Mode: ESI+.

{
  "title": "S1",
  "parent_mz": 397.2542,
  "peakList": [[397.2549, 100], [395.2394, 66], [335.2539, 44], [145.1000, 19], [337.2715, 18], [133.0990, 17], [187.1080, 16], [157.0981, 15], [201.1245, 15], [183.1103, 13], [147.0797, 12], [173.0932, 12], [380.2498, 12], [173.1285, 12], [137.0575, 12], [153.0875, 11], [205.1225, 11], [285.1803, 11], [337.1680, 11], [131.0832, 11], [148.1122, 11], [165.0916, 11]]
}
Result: Low-mass fragments fit 173.1285 C8H17N2O2+, 165.0916 C10H13O2+, 148.1122 C10H14N+. It comes off at 3.9 min.

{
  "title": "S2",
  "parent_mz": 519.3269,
  "peakList": [[319.1385, 100], [173.1330, 94, "C13H17+"], [119.0869, 75], [501.2996, 52], [261.1493, 51, "C16H21O3+"], [215.1426, 49, "C15H19O+"], [177.0921, 45], [135.1176, 44, "C10H15+"], [185.1324, 43, "C14H17+"], [219.1370, 39, "C14H19O2+"], [213.1290, 39], [163.1117, 38, "C11H15O+"], [199.1086, 35, "C9H15N2O3+"], [187.1096, 35], [183.1172, 34, "C14H15+"], [517.3101, 34], [131.0836, 34], [147.0790, 31], [123.0776, 30], [203.1415, 30], [187.1480, 30, "C14H19+"], [201.1236, 30, "C9H17N2O3+"]]
}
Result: Best ion formula, uncertain: C29H47N2O4S+. This scan alone may not settle the call. (p = 0.69). It comes off at 4.0 min.

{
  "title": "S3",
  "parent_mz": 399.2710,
  "peakList": [[337.2714, 100, "C19H38NaO3+ loss of CH2O3"], [399.2726, 37, "C20H40NaO6+ precursor"], [338.2736, 13], [397.2553, 11], [213.0655, 10], [335.2519, 7], [381.2651, 7], [397.2088, 6], [109.1026, 5], [123.0831, 5], [95.0869, 4], [149.0978, 4], [308.1369, 4], [225.1623, 4], [119.0836, 3], [207.1248, 3], [121.0994, 3], [173.0989, 3]]
}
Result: Likely formula C20H40O6 ([M+Na]+, ion C20H40NaO6+). (p = 0.76). It comes off at 4.0 min.
Chance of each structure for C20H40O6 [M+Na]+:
3,6,8,11-Tetrahydroxy-16,17-dimethyloctadecanoic acid, CC(C)C(C)CCCCC(O)CCC(O)CC(O)CCC(O)CC(=O)O: 0.05
none of these: 0.95

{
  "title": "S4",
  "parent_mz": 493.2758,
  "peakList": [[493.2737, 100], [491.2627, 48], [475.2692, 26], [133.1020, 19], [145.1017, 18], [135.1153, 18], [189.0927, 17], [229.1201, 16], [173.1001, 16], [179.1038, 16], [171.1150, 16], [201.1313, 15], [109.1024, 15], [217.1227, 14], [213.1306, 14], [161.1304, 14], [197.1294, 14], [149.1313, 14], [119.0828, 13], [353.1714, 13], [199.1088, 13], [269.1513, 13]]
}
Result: Best ion formula, uncertain: C25H42NaO8+. It comes off at 4.1 min.

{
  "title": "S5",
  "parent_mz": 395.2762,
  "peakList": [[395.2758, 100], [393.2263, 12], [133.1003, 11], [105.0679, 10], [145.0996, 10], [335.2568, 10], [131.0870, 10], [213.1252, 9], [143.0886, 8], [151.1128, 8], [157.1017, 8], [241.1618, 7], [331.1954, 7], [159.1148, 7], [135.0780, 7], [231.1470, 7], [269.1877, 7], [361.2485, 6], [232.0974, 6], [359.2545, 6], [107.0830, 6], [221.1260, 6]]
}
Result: The ion is C21H40NaO5+. This ion alone may not settle the call. It comes off at 4.1 min.

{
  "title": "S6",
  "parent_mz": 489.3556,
  "peakList": [[489.3552, 100, "C30H49O5+ precursor"], [187.1490, 22], [121.1006, 18, "C9H13+"], [175.1478, 17, "C13H19+"], [135.1174, 14, "C10H15+"], [205.1588, 14, "C14H21O+"], [173.1331, 12, "C13H17+"], [223.1670, 12], [187.1114, 10, "C13H15O+"], [133.1008, 10, "C10H13+"], [109.1011, 10, "C8H13+"], [177.0922, 10], [233.1522, 9, "C15H21O2+"], [161.1298, 8], [171.1151, 8], [211.1490, 8, "C16H19+"], [231.1378, 8, "C15H19O2+"], [189.1290, 7], [107.0867, 7], [431.2418, 7], [145.1006, 7, "C11H13+"], [331.2216, 7]]
}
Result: The ion is C30H49O5+. (p = 0.97). It comes off at 4.1 min.

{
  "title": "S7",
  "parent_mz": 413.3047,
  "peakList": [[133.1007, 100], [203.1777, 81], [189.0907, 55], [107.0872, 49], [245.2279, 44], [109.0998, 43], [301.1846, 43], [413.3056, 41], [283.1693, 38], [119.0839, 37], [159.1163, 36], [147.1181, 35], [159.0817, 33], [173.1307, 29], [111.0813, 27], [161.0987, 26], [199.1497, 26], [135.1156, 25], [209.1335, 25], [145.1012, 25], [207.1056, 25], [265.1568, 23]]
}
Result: The ion is C27H41O3+. It comes off at 4.1 min.

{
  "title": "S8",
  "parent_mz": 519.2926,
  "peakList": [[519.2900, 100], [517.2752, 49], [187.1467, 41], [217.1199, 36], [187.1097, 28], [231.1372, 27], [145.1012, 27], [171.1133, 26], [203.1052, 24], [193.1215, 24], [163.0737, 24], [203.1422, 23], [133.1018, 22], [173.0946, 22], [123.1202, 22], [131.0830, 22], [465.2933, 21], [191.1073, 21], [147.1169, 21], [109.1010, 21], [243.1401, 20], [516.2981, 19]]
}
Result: Best ion formula, uncertain: C27H44NaO8+. It comes off at 4.2 min.

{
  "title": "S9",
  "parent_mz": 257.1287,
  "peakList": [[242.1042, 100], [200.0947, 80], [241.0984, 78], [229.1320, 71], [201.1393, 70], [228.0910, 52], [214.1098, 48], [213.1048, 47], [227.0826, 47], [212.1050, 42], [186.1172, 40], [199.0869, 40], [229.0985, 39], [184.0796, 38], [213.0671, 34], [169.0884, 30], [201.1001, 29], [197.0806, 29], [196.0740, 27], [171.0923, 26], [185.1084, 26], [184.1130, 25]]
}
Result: The ion is C15H17N2O2+. This scan alone may not settle the call. It comes off at 4.3 min.

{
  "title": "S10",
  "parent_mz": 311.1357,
  "peakList": [[185.0689, 100, "C9H10N2NaO+"], [213.0638, 36, "C10H10N2NaO2+ loss of C6H10O"], [121.1007, 27, "C9H13+"], [186.0731, 21], [266.1187, 17], [109.0978, 16], [214.0666, 15], [170.1112, 13], [266.0862, 13], [309.1720, 11], [167.0576, 11, "C9H8N2Na+"], [119.0860, 11, "C9H11+"], [120.0853, 10], [291.2135, 10], [151.0754, 10, "C9H11O2+"], [143.0859, 10, "C11H11+"], [171.1180, 9], [202.0737, 9], [195.0521, 9, "C10H8N2NaO+"], [226.1278, 8], [309.1990, 8], [95.0881, 8]]
}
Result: Best ion formula, uncertain: C16H20N2NaO3+. (p = 0.62). It comes off at 4.3 min.

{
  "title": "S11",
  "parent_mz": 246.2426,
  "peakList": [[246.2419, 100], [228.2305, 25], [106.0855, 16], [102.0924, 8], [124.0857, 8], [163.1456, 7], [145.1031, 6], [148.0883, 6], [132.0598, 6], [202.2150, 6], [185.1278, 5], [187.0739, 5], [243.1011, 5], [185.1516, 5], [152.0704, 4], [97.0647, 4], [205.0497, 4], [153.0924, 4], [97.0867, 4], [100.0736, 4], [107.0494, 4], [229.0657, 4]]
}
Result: Best ion formula, uncertain: C14H32NO2+. It comes off at 4.3 min.

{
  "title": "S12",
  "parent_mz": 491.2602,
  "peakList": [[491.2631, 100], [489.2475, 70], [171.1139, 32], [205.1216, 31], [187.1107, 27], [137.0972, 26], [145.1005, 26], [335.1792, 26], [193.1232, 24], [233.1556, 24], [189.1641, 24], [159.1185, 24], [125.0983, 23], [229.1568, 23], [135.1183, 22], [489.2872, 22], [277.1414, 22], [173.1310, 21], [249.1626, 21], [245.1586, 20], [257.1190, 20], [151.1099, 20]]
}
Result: Best ion formula, uncertain: C25H40NaO8+. It comes off at 4.3 min.

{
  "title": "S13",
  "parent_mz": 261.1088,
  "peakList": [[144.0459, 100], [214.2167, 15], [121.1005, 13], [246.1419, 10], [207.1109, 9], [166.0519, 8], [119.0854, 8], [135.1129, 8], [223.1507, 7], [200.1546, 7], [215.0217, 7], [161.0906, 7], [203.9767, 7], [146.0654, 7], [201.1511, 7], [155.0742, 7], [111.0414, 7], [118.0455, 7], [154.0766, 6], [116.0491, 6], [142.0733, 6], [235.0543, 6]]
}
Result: The ion is C13H18NaO4+. This ion alone may not settle the call. Some main peaks are unassigned, so the spectrum may be mixed. It comes off at 4.4 min.

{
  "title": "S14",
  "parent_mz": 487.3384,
  "peakList": [[487.3428, 100, "C30H47O5+ precursor"], [173.1316, 37, "C13H17+"], [203.1427, 34, "C14H19O+"], [159.1166, 32, "C12H15+"], [161.1332, 30, "C12H17+"], [469.3227, 29], [133.0997, 26], [107.0846, 25, "C8H11+"], [221.1518, 25], [157.1013, 23, "C12H13+"], [147.1199, 21], [123.1167, 21, "C9H15+"], [247.1673, 20], [145.0988, 20], [135.1173, 20, "C10H15+"], [171.1160, 19, "C13H15+"], [249.1474, 18, "C15H21O3+"], [189.1295, 17], [119.0860, 17, "C9H11+"], [187.1442, 17], [185.1328, 16, "C14H17+"], [231.1724, 16]]
}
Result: The ion is C30H47O5+. This scan alone may not settle the call. (p = 0.96). It comes off at 4.4 min.

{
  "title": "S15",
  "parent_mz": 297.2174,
  "peakList": [[195.1494, 100, "C11H19N2O+"], [178.1202, 33], [196.1539, 22], [161.0975, 8], [130.0799, 6], [123.0980, 6], [185.0977, 6], [221.0768, 6], [217.0936, 6], [265.0228, 6], [171.1162, 6, "C13H15+"], [183.1197, 6], [109.0989, 6], [110.0619, 6], [154.1276, 5], [162.1360, 5], [231.1376, 5], [151.0754, 5, "C9H11O2+"], [145.1114, 5], [189.1325, 5], [249.1666, 5], [178.0722, 5]]
}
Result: Best ion formula, uncertain: C16H29N2O3+. (p = 0.60). It comes off at 4.5 min.

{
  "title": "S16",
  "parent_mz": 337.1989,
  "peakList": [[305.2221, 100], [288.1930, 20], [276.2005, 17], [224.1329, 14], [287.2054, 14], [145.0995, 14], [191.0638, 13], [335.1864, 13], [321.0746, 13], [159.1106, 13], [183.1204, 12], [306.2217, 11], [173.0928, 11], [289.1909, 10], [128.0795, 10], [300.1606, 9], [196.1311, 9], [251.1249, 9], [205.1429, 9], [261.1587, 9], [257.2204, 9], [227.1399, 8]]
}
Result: Best ion formula, uncertain: C17H30NaO5+. This scan alone may not settle the call. Some main peaks are unassigned, so the spectrum may be mixed. It comes off at 4.5 min.

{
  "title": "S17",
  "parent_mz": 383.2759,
  "peakList": [[321.2745, 100, "C19H38NaO2+ loss of CH2O3"], [383.2755, 59, "C20H40NaO5+ precursor"], [381.2566, 37], [322.2792, 17], [95.0868, 16], [323.2532, 14], [186.1386, 12], [151.1125, 10, "C10H15O+"], [365.2692, 10], [143.0885, 10], [147.1175, 10, "C11H15+"], [303.2622, 10], [109.1001, 9], [133.1008, 8, "C10H13+"], [363.2562, 8], [307.2036, 8], [147.0864, 7], [99.0432, 6, "C5H7O2+"], [346.2626, 6], [334.2135, 6], [166.0616, 6], [105.0357, 6]]
}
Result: Best ion formula, uncertain: C20H40NaO5+. This ion alone may not settle the call. (p = 0.78). It comes off at 4.6 min.

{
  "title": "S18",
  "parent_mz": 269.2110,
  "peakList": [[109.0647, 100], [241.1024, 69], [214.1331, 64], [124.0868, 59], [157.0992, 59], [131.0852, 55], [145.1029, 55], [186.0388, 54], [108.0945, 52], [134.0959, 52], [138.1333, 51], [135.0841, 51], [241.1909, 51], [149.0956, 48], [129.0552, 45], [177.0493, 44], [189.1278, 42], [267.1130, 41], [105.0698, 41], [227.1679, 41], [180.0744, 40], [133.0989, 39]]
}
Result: Best ion formula, uncertain: C16H29O3+. Some main peaks are unassigned, so the spectrum may be mixed. It comes off at 4.6 min.

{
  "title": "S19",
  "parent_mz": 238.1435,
  "peakList": [[178.1226, 100, "C11H16NO+ loss of C2H4O2"], [136.1119, 23, "C9H14N+"], [179.1260, 14], [148.0752, 11, "C9H10NO+ loss of C4H10O2"], [238.1444, 10, "C13H20NO3+ precursor"], [109.0651, 8, "C7H9O+"], [150.1267, 4], [119.0853, 3], [137.0962, 3]]
}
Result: Likely formula C13H19NO3 ([M+H]+, ion C13H20NO3+). (p = 0.86). It comes off at 4.7 min.

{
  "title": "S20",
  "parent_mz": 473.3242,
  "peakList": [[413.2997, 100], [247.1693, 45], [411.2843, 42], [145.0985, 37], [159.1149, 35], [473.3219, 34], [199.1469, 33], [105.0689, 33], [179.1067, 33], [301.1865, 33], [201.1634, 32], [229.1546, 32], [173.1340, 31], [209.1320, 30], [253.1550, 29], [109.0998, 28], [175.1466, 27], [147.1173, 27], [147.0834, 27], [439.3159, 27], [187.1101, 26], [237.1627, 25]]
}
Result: Best ion formula, uncertain: C29H45O5+. This scan alone may not settle the call. It comes off at 4.7 min.

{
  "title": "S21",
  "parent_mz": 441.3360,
  "peakList": [[283.1707, 100], [269.1520, 39, "C18H21O2+"], [197.1319, 35, "C15H17+"], [255.1743, 32, "C18H23O+"], [423.3260, 29, "C29H43O2+ loss of H2O"], [284.1741, 27], [189.0929, 25], [265.1588, 23], [395.3296, 18, "C28H43O+ loss of CH2O2"], [301.1795, 14, "C19H25O3+"], [173.0937, 14], [187.1463, 14], [223.1473, 13, "C17H19+"], [185.1349, 13], [241.1577, 12, "C17H21O+"], [121.1008, 12, "C9H13+"], [177.0931, 11], [107.0846, 11, "C8H11+"], [285.1848, 11, "C19H25O2+"], [321.2213, 11], [171.1159, 11, "C13H15+"], [424.3320, 11]]
}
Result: The ion is C29H45O3+. (p = 0.99). It comes off at 4.7 min.

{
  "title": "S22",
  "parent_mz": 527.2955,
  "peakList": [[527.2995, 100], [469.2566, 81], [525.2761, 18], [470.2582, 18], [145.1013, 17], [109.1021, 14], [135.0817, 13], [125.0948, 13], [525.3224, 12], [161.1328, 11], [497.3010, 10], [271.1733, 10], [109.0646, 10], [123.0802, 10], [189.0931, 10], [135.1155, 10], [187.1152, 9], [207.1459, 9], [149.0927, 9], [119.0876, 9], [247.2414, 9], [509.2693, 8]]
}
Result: Best ion formula, uncertain: C29H44NaO7+. This scan alone may not settle the call. It comes off at 4.8 min.

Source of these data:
Sample origin: Atta texana
Mass spectrometer: maXis
Setting: fungus garden layer C
Material: fungus garden
Method: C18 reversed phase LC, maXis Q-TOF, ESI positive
Extract: dichloromethane-methanol (2:1)
Project: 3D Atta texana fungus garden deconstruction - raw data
